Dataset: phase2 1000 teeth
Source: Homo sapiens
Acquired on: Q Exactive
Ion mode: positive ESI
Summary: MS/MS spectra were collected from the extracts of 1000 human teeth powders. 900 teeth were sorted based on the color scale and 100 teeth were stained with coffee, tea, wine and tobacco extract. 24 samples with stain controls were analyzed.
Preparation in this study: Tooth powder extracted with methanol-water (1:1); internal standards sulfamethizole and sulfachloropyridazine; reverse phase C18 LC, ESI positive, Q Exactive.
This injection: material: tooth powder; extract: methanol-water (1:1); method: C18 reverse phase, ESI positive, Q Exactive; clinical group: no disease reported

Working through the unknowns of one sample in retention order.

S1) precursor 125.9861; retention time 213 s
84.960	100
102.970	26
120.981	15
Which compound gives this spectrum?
Probably not a sample metabolite as such: calcium adduct ion, CaC3H4NO2+. (p = 0.65)

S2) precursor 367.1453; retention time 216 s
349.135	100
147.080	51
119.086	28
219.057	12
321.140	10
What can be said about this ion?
Mass differences fit H2O to 349.135. Candidate ion formulas, none certain: C23H24ClO2+ 0.82; C21H20FN2O3+ 0.10. Assuming C23H24ClO2+: main product ions: 349.135 C23H22ClO+, 321.140 C22H22Cl+, 219.057 C13H12ClO+, 147.080 C10H11O+, 119.086 C9H11+.

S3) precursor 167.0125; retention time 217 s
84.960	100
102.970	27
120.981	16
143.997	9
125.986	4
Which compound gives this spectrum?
Reads as inorganic or metal-containing ion. (p = 0.80)
